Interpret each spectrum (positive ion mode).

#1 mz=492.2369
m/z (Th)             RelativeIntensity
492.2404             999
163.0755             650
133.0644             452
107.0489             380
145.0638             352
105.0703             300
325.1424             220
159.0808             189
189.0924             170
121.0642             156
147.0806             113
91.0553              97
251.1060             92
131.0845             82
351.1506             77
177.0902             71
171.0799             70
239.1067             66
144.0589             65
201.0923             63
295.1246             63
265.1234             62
C29H34NO6+; most likely C29H30O6 as [M+NH4]+. No structure assigned. Observed at 12.5 min.
Peak assignments: 91.0553 C7H7+; 105.0703 C8H9+; 107.0489 C7H7O+; 121.0642 C8H9O+; 131.0845 C10H11+; 133.0644 C9H9O+; 145.0638 C10H9O+; 147.0806 C10H11O+; 159.0808 C11H11O+; 163.0755 C10H11O2+; 171.0799 C12H11O+; 177.0902 C11H13O2+; 189.0924 C12H13O2+; 201.0923 C13H13O2+; 239.1067 C16H15O2+; 251.1060 C17H15O2+; 265.1234 C18H17O2+; 325.1424 C20H21O4+; 492.2404 C29H34NO6+ (precursor)
Possible structures for C29H30O6 [M+NH4]+ (probability): 9% c1ccc(OCC2CO2)c(Cc2cccc(Cc3ccccc3OCC3CO3)c2OCC2CO2)c1; 6% CC(c1ccc(OCC2CO2)cc1)(c1ccc(OCC2CO2)cc1)c1ccc(OCC2CO2)cc1; 4% c1cc(OCC2CO2)ccc1Cc1ccc(Cc2ccc(OCC3CO3)cc2)c(OCC2CO2)c1; 81% something else

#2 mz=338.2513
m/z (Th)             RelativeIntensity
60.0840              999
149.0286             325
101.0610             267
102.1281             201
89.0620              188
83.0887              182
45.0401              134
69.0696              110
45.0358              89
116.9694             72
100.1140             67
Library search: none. No formula scored well. Small ions: 102.1281 C6H16N+, 101.0610 C5H9O2+, 69.0696 C5H9+. Observed at 12.5 min.

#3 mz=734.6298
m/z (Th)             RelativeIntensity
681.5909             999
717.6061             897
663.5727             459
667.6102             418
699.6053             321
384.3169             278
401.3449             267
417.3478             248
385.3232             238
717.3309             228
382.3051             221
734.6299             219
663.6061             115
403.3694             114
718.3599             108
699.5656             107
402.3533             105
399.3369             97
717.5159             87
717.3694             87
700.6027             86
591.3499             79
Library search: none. No formula scored well. Precursor loses NH3 to 717.6061. Observed at 13.7 min.

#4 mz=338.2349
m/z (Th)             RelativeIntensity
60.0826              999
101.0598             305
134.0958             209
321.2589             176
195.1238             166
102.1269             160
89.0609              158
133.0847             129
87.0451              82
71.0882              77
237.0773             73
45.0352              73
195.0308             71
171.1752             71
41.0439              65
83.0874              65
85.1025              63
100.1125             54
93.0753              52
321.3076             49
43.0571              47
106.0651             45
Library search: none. No formula scored well. Small ions: 102.1269 C6H16N+, 100.1125 C6H14N+, 89.0609 C4H9O2+, 87.0451 C4H7O2+, 85.1025 C6H13+. Commonly read as 89.0609 (polyethylene glycol unit), though other structures fit. Observed at 13.8 min.

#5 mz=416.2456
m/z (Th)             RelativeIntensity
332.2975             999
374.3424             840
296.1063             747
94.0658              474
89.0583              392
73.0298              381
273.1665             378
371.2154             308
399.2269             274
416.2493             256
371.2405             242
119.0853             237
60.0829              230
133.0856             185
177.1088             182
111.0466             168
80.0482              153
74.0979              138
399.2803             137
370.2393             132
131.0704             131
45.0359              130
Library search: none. No formula scored well. Precursor loses CH2O2 to 370.2393. Small ions: 94.0658 C6H8N+, 74.0979 C4H12N+, 73.0298 C3H5O2+. Observed at 13.4 min.

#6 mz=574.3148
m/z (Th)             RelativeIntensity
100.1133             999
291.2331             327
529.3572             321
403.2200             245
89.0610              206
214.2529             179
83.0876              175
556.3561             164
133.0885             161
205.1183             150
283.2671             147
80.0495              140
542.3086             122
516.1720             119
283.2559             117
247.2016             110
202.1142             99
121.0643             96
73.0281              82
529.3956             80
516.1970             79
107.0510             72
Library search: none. No formula scored well. Small ions: 100.1133 C6H14N+, 89.0610 C4H9O2+, 73.0281 C3H5O2+. Commonly read as 89.0610 (polyethylene glycol unit), though other structures fit. Observed at 13.3 min.

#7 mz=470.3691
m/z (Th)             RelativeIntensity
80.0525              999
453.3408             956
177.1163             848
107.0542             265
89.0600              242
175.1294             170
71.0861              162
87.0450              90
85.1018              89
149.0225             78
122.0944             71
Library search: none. No formula scored well. Precursor loses NH3 to 453.3408. Small ions: 89.0600 C4H9O2+, 87.0450 C4H7O2+, 85.1018 C6H13+, 71.0861 C5H11+. Commonly read as 89.0600 (polyethylene glycol unit), though other structures fit. Observed at 12.5 min.

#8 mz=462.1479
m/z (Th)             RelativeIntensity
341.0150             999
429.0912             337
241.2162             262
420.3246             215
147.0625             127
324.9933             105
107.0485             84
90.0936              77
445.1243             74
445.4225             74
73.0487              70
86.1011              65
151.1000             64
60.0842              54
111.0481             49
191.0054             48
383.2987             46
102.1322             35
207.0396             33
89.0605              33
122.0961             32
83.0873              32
Likely siloxane background ion. A better scan would help confirm this. Observed at 12.9 min.

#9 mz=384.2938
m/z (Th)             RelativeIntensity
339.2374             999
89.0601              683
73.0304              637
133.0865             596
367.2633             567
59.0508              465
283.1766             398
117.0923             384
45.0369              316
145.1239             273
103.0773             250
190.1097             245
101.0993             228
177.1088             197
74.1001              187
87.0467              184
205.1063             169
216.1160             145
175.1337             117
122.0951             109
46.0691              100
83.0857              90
Best ion formula, uncertain: C18H42NO7+. Observed at 13.0 min.
Peak assignments: 59.0508 C3H7O+; 83.0857 C6H11+; 89.0601 C4H9O2+; 117.0923 C6H13O2+; 133.0865 C6H13O3+; 145.1239 C8H17O2+; 175.1337 C9H19O3+; 190.1097 C8H16NO4+; 205.1063 C9H17O5+; 283.1766 C12H27O7+; 339.2374 C16H35O7+ (C2H7N lost)

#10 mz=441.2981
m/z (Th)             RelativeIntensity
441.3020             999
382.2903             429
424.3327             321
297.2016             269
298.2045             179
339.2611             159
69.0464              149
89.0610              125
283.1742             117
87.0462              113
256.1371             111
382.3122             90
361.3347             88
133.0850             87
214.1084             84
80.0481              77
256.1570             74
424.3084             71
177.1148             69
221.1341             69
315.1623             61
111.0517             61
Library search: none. No formula scored well. Precursor loses HPO3 to 361.3347. Small ions: 89.0610 C4H9O2+, 69.0464 C3H5N2+. Commonly read as 89.0610 (polyethylene glycol unit), though other structures fit. Observed at 13.3 min.

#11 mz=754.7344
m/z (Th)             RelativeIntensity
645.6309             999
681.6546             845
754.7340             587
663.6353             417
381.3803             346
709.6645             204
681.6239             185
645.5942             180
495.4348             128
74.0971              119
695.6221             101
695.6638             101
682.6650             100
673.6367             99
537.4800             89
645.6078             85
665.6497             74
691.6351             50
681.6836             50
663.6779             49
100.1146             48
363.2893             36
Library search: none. No formula scored well. Precursor loses C3H9N to 695.6638. Small ions: 74.0971 C4H12N+. Observed at 12.5 min.

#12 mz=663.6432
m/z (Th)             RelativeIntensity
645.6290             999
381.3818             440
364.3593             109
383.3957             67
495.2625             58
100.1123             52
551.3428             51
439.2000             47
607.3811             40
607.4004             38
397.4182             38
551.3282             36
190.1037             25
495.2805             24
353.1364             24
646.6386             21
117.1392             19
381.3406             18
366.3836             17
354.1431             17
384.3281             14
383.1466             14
C42H83N2O3+; most likely C42H82N2O3 as [M+H]+. No structure assigned. Class: Fatty Acyls. Observed at 12.9 min.
Peak assignments: 100.1123 C6H14N+; 364.3593 C24H46NO+; 381.3818 C24H49N2O+; 645.6290 C42H81N2O2+ (H2O lost)
Possible structures (probability): 6% CCCCCCC(O)CCCCCCCCCCC(=O)NCCCCCCNC(=O)CCCCCCCCCCC(O)CCCCCC as [M+H-H2O]+; 6% CCCCCCCCC=CCCCCCCCC(=O)NCCCCCCNC(=O)CCCCCCCCCCC(O)CCCCCC as [M+H]+ (in silico); 88% something else

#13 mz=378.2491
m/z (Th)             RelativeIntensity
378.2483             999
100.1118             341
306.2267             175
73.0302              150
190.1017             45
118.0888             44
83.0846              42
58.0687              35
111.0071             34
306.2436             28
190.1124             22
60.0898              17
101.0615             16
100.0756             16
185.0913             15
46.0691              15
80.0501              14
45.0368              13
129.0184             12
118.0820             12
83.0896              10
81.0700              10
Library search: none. Ranked ion formulas (unconfirmed): C18H36NO7+, score 0.52. Under C18H36NO7+: fragment formulas: 306.2267 C15H32NO5+, 111.0071 C5H3O3+, 83.0846 C6H11+, 73.0302 C3H5O2+. Observed at 12.5 min.

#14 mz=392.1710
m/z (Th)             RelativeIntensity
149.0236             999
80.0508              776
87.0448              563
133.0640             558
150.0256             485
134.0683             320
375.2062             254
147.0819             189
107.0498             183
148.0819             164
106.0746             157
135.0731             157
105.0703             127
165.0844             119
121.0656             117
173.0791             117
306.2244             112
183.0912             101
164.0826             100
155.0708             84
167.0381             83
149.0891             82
Best ion formula, uncertain: C20H26NO7+. The call may need more than this one scan. Observed at 12.7 min.
Peak assignments: 87.0448 C4H7O2+; 105.0703 C8H9+; 107.0498 C7H7O+; 121.0656 C8H9O+; 133.0640 C9H9O+; 147.0819 C10H11O+; 149.0236 C8H5O3+; 155.0708 C8H11O3+

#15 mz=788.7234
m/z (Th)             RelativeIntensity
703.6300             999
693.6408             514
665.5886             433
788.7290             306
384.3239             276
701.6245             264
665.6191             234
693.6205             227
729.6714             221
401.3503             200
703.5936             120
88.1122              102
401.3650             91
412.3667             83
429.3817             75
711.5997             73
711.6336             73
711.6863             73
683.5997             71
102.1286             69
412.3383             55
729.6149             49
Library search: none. No formula scored well. Small ions: 102.1286 C6H16N+, 88.1122 C5H14N+. Observed at 13.3 min.

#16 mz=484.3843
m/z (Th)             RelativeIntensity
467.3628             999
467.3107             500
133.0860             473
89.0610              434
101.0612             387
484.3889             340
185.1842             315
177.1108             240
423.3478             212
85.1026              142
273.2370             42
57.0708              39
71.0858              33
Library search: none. No formula scored well. Small ions: 101.0612 C5H9O2+, 89.0610 C4H9O2+, 85.1026 C6H13+. Commonly read as 89.0610 (polyethylene glycol unit), though other structures fit. Observed at 12.5 min.

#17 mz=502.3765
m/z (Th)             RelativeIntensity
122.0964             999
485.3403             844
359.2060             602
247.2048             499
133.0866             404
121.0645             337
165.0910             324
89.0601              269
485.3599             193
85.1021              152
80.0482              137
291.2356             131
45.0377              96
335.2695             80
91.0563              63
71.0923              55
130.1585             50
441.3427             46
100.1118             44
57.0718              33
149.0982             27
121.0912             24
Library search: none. Ranked ion formulas (unconfirmed): C27H52NO7+, score 0.33. Small ions: 130.1585 C8H20N+, 89.0601 C4H9O2+, 85.1021 C6H13+. Commonly read as 89.0601 (polyethylene glycol unit), though other structures fit. Observed at 13.8 min.

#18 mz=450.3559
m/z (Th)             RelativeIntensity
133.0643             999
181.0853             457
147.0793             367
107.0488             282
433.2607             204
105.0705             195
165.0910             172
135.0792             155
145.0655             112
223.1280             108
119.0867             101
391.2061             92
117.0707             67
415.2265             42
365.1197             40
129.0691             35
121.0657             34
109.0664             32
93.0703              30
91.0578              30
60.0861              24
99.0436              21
Best ion formula, uncertain: C27H48NO4+. Observed at 12.5 min.
Peak assignments: 105.0705 C8H9+; 107.0488 C7H7O+; 117.0707 C9H9+; 119.0867 C9H11+; 133.0643 C9H9O+; 135.0792 C9H11O+; 145.0655 C10H9O+; 147.0793 C10H11O+; 165.0910 C10H13O2+; 181.0853 C10H13O3+

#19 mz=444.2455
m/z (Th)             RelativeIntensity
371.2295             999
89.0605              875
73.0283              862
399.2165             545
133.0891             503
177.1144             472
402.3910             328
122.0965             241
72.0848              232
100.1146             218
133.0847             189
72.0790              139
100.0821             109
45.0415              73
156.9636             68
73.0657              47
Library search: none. No formula scored well. Small ions: 89.0605 C4H9O2+, 73.0283 C3H5O2+. Commonly read as 89.0605 (polyethylene glycol unit), though other structures fit. Observed at 13.4 min.

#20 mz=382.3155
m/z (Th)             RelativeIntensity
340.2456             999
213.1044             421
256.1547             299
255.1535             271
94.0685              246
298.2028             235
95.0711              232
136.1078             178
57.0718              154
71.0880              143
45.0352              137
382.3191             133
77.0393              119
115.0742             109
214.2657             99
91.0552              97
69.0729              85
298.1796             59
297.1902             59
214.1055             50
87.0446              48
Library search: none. No formula scored well. Small ions: 91.0552 C7H7+, 77.0393 C6H5+. Observed at 12.6 min.

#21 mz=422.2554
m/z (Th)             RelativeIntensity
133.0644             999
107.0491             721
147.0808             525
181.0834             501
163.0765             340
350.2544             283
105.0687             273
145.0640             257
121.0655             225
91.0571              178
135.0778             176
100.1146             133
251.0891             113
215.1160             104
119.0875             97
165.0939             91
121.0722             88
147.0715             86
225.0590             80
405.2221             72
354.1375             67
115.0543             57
C23H36NO6+; most likely C23H32O6 as [M+NH4]+. No structure assigned. Observed at 13.4 min.
Peak assignments: 105.0687 C8H9+; 107.0491 C7H7O+; 115.0543 C9H7+; 121.0655 C8H9O+; 133.0644 C9H9O+; 145.0640 C10H9O+; 147.0808 C10H11O+; 163.0765 C10H11O2+

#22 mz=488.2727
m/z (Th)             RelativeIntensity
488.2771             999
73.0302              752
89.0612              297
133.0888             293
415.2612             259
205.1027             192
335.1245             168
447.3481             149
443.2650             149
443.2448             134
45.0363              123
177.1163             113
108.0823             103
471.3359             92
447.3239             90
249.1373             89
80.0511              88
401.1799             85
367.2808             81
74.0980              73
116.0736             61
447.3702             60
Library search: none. No formula scored well. Small ions: 108.0823 C7H10N+, 89.0612 C4H9O2+, 80.0511 C5H6N+, 74.0980 C4H12N+. Commonly read as 89.0612 (polyethylene glycol unit), though other structures fit. Observed at 13.4 min.

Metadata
Source given for the study: unidentified soil organisms
MS platform: TripleTOF 5600
Study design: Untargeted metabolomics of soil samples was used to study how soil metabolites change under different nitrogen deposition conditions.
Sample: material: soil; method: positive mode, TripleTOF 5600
Dataset: Nitrogen deposition soil samples
Keywords: untargeted soil metabolomics
